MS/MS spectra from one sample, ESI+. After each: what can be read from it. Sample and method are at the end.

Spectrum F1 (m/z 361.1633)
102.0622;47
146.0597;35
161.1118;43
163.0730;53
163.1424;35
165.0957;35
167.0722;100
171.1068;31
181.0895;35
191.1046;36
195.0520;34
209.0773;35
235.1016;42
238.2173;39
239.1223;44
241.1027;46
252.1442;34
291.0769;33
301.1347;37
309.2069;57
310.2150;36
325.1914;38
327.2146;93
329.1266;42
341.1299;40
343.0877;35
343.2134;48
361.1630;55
Tentative composition C20H25O6+. A better scan would help confirm this. Some main peaks are unassigned, so the spectrum may be mixed. It comes off at 3.4 min.

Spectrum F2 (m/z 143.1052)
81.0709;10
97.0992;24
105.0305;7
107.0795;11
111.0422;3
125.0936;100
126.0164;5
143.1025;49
Ion formula C8H15O2+; adduct and structure open. A better scan would help confirm this. It comes off at 3.4 min.

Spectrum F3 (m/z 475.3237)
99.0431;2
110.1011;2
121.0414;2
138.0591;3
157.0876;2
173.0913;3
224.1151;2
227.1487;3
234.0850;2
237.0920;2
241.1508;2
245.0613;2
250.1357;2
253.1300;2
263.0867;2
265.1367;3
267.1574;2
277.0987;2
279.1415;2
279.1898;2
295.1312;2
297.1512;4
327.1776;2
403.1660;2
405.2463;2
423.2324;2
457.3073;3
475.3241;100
Tentative composition C24H44N4NaO4+. Another ion of the same compound would help confirm this. It comes off at 2.8 min.
Annotated peaks: 99.0431: C5H7O2+ | 173.0913: C7H13N2O3+ | 237.0920: C16H13O2+ | 241.1508: C10H22N2NaO3+ | 279.1415: C11H20N4NaO3+ | 297.1512: C11H22N4NaO4+ | 405.2463: C19H34N4NaO4+ (loss of C5H10) | 475.3241: C24H44N4NaO4+ precursor

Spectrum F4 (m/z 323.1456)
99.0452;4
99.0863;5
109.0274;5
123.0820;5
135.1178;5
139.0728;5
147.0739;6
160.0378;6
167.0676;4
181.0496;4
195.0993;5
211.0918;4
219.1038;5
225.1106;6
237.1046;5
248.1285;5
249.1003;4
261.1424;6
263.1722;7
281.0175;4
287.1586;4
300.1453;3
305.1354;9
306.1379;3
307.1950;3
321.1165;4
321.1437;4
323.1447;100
Tentative composition C15H24NaO6+. It comes off at 2.8 min.

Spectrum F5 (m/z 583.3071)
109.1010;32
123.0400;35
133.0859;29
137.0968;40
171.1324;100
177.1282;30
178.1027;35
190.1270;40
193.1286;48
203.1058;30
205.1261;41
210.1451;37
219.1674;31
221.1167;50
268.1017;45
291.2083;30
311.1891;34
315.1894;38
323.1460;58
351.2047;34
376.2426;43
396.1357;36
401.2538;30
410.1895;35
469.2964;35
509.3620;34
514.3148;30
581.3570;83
Ion formula C28H48NaO11+; adduct and structure open. Another ion of the same compound would help confirm this. It comes off at 5.0 min.

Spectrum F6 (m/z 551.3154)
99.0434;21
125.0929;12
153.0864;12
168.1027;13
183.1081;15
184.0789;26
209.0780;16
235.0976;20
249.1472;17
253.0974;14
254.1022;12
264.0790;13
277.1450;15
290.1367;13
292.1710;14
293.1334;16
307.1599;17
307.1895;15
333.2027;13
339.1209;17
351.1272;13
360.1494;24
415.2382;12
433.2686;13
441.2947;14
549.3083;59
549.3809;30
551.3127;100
Small ions: 168.1027 C9H14NO2+. It comes off at 4.4 min.

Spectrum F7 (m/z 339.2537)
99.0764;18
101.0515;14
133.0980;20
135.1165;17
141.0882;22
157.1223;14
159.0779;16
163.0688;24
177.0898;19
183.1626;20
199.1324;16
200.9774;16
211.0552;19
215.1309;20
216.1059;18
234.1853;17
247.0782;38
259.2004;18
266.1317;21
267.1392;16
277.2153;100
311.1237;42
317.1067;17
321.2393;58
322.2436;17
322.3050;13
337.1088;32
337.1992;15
Tentative composition C20H35O4+. Some main peaks are unassigned, so the spectrum may be mixed. It comes off at 4.2 min.

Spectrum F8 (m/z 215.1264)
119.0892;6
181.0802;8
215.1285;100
Tentative composition C11H19O4+. A better scan would help confirm this. It comes off at 3.2 min.

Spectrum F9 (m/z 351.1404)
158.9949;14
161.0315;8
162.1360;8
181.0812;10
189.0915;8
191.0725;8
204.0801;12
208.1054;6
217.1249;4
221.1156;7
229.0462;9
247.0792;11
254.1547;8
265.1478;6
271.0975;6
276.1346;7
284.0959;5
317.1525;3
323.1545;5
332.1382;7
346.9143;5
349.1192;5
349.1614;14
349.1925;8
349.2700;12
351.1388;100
Tentative composition C16H24NaO7+. Another ion of the same compound would help confirm this. It comes off at 2.5 min.

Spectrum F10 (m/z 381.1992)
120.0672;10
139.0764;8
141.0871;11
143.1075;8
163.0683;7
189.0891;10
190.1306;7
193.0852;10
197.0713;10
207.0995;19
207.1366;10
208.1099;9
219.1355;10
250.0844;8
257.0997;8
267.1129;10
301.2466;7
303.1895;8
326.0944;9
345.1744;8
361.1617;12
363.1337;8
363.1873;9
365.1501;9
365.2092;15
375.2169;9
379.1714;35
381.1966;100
Neutral losses: H2O to 363.1873. Small ions: 143.1075 C8H15O2+. It comes off at 2.6 min.

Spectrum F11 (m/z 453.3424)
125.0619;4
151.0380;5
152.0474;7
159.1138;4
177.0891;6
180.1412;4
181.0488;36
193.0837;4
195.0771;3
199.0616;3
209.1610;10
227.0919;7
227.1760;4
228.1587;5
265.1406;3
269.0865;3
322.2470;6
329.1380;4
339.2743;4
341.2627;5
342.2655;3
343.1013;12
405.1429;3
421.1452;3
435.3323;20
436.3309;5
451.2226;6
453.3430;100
[M+H]+ of C24H44N4O4; best candidate, uncertain: O=C1CCCCCNC(=O)CCCCCNC(=O)CCCCCNC(=O)CCCCCN1. A better scan would help confirm this. It comes off at 2.8 min.
Annotated peaks: 151.0380: C8H7O3+ | 195.0771: C9H11N2O3+ | 209.1610: C7H21N4O3+ | 227.1760: C12H23N2O2+ | 228.1587: C12H22NO3+ | 322.2470: C18H32N3O2+ | 339.2743: C18H35N4O2+ | 435.3323: C24H43N4O3+ (loss of H2O) | 453.3430: C24H45N4O4+ precursor
Possible structures for C24H44N4O4 [M+H]+ (probability): O=C1CCCCCNC(=O)CCCCCNC(=O)CCCCCNC(=O)CCCCCN1: 0.58 | other: 0.42

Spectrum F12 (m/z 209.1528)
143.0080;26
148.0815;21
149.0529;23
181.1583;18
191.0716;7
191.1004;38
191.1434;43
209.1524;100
Tentative composition C13H21O2+. It comes off at 4.8 min.

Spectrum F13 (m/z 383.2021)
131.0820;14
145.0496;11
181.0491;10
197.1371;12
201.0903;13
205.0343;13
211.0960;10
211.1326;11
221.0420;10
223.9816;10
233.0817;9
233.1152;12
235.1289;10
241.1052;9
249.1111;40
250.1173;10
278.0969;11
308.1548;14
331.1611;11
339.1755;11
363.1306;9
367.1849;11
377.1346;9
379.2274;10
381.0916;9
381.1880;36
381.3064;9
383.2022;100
Ranked ion formulas (unconfirmed): C15H31N2O9+ (78% of fragment height). It comes off at 2.8 min.

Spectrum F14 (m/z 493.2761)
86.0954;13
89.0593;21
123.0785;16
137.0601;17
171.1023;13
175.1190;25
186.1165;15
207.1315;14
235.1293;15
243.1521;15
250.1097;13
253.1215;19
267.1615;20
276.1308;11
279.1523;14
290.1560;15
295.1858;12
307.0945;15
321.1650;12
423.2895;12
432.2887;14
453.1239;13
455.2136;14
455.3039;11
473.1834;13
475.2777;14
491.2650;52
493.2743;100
Small ions: 89.0593 C4H9O2+, 86.0954 C5H12N+. It comes off at 3.8 min.

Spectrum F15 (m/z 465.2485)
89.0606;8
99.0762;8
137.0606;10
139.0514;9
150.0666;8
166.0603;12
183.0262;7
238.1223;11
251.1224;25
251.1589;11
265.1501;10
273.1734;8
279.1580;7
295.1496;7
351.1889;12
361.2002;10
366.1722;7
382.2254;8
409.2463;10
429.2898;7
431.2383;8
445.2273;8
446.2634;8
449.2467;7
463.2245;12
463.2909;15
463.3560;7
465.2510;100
Small ions: 137.0606 C8H9O2+, 89.0606 C4H9O2+. It comes off at 3.6 min.

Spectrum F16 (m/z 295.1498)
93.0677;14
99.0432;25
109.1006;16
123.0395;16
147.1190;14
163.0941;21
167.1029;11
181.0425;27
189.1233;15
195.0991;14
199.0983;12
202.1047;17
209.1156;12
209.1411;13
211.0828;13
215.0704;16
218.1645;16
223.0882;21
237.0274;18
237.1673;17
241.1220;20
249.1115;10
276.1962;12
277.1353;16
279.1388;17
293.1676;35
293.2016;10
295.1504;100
Small ions: 109.1006 C8H13+. It comes off at 3.5 min.

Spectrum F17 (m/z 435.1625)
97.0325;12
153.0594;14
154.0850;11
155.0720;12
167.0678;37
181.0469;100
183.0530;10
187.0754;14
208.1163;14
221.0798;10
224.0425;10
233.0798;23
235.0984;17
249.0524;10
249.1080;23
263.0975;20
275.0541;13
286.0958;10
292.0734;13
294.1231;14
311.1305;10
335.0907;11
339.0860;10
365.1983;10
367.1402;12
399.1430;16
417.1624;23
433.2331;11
Tentative composition C22H27O9+. A better scan would help confirm this. Some main peaks are unassigned, so the spectrum may be mixed. It comes off at 2.9 min.

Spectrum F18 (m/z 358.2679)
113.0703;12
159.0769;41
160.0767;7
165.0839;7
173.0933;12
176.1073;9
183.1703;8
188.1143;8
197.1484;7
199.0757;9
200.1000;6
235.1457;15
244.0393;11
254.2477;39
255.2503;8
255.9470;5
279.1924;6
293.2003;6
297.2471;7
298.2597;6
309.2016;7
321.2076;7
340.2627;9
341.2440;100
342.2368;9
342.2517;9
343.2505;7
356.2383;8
Likely formula C18H35N3O4 ([M+H]+, ion C18H36N3O4+). It comes off at 4.9 min.
Annotated peaks: 113.0703: C5H9N2O+ | 159.0769: C6H11N2O3+ | 176.1073: C11H14NO+ | 254.2477: C16H32NO+ | 341.2440: C18H33N2O4+ (loss of NH3) | 342.2368: C17H32N3O4+ (loss of CH4)

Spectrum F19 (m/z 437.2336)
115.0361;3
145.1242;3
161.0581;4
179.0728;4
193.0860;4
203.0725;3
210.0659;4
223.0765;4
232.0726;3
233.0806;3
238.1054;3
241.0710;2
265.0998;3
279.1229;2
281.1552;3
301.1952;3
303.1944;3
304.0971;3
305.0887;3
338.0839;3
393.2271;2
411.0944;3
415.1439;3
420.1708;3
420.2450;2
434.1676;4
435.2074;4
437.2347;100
Tentative composition C18H38NaO10+. Another ion of the same compound would help confirm this. It comes off at 2.5 min.

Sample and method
Source: Homo sapiens
Acquired on: maXis
Preparation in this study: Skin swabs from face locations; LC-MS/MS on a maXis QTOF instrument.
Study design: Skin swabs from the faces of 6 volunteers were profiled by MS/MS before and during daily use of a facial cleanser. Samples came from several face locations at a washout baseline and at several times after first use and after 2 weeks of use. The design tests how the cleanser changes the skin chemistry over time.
Sample: time: day 1, 0 hours after first use; treatment: Colgate facial cleanser; material: facial skin swab
Dataset: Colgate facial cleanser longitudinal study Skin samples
